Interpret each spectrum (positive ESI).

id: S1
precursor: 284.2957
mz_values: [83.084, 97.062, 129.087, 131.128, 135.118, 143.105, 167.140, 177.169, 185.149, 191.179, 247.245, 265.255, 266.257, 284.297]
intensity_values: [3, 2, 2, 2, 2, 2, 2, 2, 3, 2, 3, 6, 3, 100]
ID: Ion formula probably C18H38NO+. Elutes at 10.4 min.

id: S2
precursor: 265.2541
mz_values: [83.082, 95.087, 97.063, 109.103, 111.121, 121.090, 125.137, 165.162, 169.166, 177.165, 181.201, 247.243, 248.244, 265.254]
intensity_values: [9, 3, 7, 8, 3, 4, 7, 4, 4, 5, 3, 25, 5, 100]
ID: Ion formula C18H33O+; adduct and structure open. Elutes at 10.4 min.

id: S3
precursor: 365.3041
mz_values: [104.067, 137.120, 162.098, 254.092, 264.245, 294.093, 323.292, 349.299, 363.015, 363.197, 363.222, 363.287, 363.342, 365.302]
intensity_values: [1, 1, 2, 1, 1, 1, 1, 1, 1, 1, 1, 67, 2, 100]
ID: Ion formula C21H42NaO3+; adduct and structure open. This ion alone may not settle the call. Elutes at 10.5 min.

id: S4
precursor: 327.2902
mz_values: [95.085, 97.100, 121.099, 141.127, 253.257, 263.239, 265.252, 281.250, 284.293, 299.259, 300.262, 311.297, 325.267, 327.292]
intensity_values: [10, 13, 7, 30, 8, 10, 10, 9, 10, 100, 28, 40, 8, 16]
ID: Ion formula probably C20H39O3+. Elutes at 10.5 min.
Fragment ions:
- 327.292 precursor
- 299.259 C18H35O3+ (loss of C2H4)
- 281.250 C18H33O2+ (loss of C2H6O)
- 265.252 C18H33O+ (loss of C2H6O2)
- 263.239 C18H31O+ (loss of C2H8O2)
- 141.127 C9H17O+
- 95.085 C7H11+

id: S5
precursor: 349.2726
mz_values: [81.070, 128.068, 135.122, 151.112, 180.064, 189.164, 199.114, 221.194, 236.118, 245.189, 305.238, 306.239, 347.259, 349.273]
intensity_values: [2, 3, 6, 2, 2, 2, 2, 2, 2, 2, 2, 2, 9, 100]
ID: Ion formula C20H38NaO3+; adduct and structure open. This ion alone may not settle the call. Elutes at 10.5 min.

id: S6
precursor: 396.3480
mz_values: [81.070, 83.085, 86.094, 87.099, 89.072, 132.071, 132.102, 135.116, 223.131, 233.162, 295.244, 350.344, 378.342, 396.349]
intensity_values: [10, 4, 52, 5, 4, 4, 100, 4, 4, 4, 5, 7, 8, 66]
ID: A weak lead: FA 18:1 amide of leucine, C24H45NO3, [M+H]+. A better scan would help confirm this. Elutes at 10.5 min.
Fragment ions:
- 396.349 precursor
- 350.344 C23H44NO+ (loss of CH2O2)
- 135.116 C10H15+
- 132.102 C6H14NO2+
- 81.070 C6H9+

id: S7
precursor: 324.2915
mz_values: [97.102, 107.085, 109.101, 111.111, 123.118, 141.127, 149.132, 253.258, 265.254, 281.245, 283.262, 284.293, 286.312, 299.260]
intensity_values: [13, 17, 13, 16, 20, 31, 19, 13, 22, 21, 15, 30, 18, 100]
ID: Ion formula probably C20H38NO2+. A better scan would help confirm this. Elutes at 10.5 min.
Fragment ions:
- 283.262 C18H35O2+ (loss of C2H3N)
- 265.254 C18H33O+ (loss of C2H5NO)
- 149.132 C11H17+
- 141.127 C9H17O+
- 123.118 C9H15+
- 109.101 C8H13+
- 107.085 C8H11+
- 97.102 C7H13+

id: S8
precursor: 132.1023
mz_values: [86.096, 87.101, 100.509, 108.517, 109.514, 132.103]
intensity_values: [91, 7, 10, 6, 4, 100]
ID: Ion C6H14NO2+, likely [M+H]+ of C6H13NO2; structure open. Likely class: Carboxylic acids and derivatives. Elutes at 10.6 min.
Structure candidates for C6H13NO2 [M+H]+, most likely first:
- Leucine, CC(C)CC(N)C(=O)O: 0.28
- Isoleucine, CCC(C)C(N)C(=O)O: 0.08
- none of these: 0.64
Fragment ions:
- 132.103 precursor
- 86.096 C5H12N+ (loss of CH2O2)

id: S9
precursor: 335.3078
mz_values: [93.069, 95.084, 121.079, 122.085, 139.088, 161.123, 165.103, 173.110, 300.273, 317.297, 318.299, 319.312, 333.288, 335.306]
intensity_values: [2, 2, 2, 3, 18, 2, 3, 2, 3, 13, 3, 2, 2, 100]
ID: Ion formula probably C21H39N2O+. A better scan would help confirm this. Elutes at 10.8 min.
Fragment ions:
- 335.306 precursor
- 317.297 C21H37N2+ (loss of H2O)
- 165.103 C9H13N2O+
- 139.088 C7H11N2O+
- 95.084 C7H11+
- 93.069 C7H9+

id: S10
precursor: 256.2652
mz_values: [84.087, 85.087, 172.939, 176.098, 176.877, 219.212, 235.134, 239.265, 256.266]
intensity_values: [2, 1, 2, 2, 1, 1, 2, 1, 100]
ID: Ion formula probably C16H34NO+. A better scan would help confirm this. Elutes at 10.8 min.

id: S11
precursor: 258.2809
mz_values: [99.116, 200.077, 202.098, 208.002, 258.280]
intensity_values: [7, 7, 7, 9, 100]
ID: Ion formula probably C16H36NO+. A better scan would help confirm this. Elutes at 10.9 min.

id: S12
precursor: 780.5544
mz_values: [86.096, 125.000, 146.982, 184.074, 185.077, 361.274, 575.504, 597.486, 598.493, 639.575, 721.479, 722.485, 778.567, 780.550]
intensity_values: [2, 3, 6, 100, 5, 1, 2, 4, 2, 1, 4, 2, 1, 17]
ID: Ion formula probably C42H80NNaO8P+. Elutes at 11.1 min.
Fragment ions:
- 780.550 precursor
- 721.479 C39H71NaO8P+ (loss of C3H9N)
- 146.982 C2H5NaO4P+

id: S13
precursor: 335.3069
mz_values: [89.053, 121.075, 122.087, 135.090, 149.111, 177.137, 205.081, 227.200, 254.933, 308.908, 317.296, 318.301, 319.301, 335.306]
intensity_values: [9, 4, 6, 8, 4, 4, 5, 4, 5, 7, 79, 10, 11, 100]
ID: Ion formula probably C21H39N2O+. A better scan would help confirm this. Elutes at 11.1 min.
Structure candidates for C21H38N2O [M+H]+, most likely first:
- 1-(1H-imidazol-2-yl)-2-tetradecylcyclobutan-1-ol, CCCCCCCCCCCCCCC1CCC1(O)c1ncc[nH]1: 0.09
- 1-(1H-imidazol-5-yl)-2-tetradecylcyclobutan-1-ol, CCCCCCCCCCCCCCC1CCC1(O)c1cnc[nH]1: 0.05
- none of these: 0.86
Fragment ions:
- 335.306 precursor
- 317.296 C21H37N2+ (loss of H2O)
- 121.075 C7H9N2+

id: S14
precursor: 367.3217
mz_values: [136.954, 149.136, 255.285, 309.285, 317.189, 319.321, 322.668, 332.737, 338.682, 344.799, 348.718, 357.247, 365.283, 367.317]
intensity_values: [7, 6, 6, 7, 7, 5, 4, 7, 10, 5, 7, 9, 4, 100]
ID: Ion formula probably C21H44NaO3+. A better scan would help confirm this. Elutes at 11.2 min.

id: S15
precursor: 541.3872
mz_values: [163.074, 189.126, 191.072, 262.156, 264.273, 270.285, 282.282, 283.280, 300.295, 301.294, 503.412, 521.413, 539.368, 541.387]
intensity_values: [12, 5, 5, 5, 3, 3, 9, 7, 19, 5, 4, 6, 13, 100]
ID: Ion formula probably C34H53O5+. A better scan would help confirm this. Elutes at 11.2 min.

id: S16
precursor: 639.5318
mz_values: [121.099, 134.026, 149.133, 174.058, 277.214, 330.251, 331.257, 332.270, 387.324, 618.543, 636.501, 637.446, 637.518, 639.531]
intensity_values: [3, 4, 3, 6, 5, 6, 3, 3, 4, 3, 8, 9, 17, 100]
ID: Ion formula probably C40H72NaO4+. This ion alone may not settle the call. Elutes at 11.2 min.

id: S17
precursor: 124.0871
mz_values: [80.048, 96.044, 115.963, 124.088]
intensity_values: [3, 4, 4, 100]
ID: Ion formula probably C6H10N3+. A better scan would help confirm this. Elutes at 11.3 min.

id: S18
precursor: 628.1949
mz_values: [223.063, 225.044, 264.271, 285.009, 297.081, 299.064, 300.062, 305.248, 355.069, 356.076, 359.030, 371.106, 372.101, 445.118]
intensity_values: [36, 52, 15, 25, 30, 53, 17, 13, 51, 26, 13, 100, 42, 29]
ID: Likely siloxane background ion. Elutes at 11.4 min.

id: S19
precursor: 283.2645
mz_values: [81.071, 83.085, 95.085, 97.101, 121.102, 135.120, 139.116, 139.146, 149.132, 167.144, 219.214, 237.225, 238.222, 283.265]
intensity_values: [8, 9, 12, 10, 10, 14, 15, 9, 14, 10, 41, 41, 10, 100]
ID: Ion formula probably C18H35O2+. Elutes at 11.5 min.

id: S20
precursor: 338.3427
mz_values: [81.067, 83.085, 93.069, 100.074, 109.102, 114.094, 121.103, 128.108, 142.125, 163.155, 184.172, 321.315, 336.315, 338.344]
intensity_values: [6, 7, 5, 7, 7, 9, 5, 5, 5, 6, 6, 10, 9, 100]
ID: Ion formula probably C22H44NO+. Elutes at 11.5 min.

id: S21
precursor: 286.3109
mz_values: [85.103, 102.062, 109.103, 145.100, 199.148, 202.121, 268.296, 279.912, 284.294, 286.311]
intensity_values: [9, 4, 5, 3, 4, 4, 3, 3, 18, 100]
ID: Ion formula probably C18H40NO+. Elutes at 11.5 min.

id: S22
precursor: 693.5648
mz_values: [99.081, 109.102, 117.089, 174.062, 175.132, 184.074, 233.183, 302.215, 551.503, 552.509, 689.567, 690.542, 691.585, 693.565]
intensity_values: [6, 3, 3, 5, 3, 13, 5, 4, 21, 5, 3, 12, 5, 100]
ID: By mass alone: 109.102 C8H13+. Elutes at 11.6 min.

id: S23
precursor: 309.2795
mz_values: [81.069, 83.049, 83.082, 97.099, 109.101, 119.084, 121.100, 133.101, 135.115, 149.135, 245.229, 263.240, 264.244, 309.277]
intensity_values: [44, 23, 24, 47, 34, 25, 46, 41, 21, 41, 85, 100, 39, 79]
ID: Ion C20H37O2+, likely [M+H]+ of C20H36O2; structure open. Elutes at 11.7 min.
Fragment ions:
- 309.277 precursor
- 263.240 C18H31O+ (loss of C2H6O)
- 245.229 C18H29+ (loss of C2H8O2)
- 133.101 C10H13+
- 121.100 C9H13+
- 109.101 C8H13+
- 83.049 C5H7O+
- 81.069 C6H9+

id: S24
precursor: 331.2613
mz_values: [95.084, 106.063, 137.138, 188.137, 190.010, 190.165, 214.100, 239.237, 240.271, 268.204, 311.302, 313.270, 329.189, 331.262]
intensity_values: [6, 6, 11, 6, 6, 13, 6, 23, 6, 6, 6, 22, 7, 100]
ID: Ion formula C20H36NaO2+; adduct and structure open. This ion alone may not settle the call. Elutes at 11.7 min.

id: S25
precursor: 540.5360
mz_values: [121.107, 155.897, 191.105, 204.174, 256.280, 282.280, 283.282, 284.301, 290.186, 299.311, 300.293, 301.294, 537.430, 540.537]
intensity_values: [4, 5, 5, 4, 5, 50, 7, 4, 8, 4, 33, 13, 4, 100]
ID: Ion formula probably C34H70NO3+. Elutes at 11.8 min.

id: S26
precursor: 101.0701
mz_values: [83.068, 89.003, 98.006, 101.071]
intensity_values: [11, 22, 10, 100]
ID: Ion formula C4H9N2O+; adduct and structure open. A better scan would help confirm this. Elutes at 11.8 min.

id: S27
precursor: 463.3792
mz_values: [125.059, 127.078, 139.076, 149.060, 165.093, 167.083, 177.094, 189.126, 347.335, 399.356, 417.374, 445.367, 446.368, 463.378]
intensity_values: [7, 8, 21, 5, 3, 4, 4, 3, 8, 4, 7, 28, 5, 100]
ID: Ion formula probably C29H51O4+. Elutes at 11.8 min.
Fragment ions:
- 463.378 precursor
- 445.367 C29H49O3+ (loss of H2O)
- 417.374 C28H49O2+ (loss of CH2O2)
- 347.335 C24H43O+
- 149.060 C9H9O2+
- 139.076 C8H11O2+
- 125.059 C7H9O2+

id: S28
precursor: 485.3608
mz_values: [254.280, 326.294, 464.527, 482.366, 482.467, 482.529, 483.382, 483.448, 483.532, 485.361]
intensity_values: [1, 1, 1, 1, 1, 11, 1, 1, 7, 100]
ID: Ion formula probably C29H50NaO4+. This ion alone may not settle the call. Elutes at 11.8 min.

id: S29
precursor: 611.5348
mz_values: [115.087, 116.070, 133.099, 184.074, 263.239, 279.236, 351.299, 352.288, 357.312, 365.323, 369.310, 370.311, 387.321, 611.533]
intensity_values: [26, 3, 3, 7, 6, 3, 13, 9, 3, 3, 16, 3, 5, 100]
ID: Ion C36H71N2O5+, likely [M+H]+ of C36H70N2O5; structure open. Likely class: Carboxylic acids and derivatives. Elutes at 11.9 min.
Structure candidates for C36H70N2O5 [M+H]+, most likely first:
- NAOrn 15:0/16:0, CCCCCCCCCCCCCCC(=O)OC(CCCCCCCC)CCCCCCC(=O)NC(CCCN)C(=O)O: 0.10
- CCCCCCCCCCCCCC(CC(=O)NC(CCCN)C(=O)O)OC(=O)CCCCCCCCCCCC(C)C (in silico): 0.07
- CCCCCCCCCCCCCCC(=O)OC(CCCCCCCCCCCCC)CC(=O)NC(CCCN)C(=O)O (in silico): 0.03
- none of these: 0.80
Fragment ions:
- 611.533 precursor
- 387.321 C21H43N2O4+
- 369.310 C21H41N2O3+
- 357.312 C20H41N2O3+
- 352.288 C21H38NO3+
- 351.299 C21H39N2O2+
- 263.239 C18H31O+
- 133.099 C5H13N2O2+
- 116.070 C5H10NO2+
- 115.087 C5H11N2O+

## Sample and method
Sample origin: Mus musculus
MS platform: maXis
Run details: material: feces; genotype: Cd8a knockout; strain: C57Bl/6; method: reverse phase C18, ESI positive, maXis Impact HD; antibiotics: none; health: NASH, obesity, CD8KO; time: 6 months; treatment: high-fat diet; extract: ethanol-water (9:1)
Dataset: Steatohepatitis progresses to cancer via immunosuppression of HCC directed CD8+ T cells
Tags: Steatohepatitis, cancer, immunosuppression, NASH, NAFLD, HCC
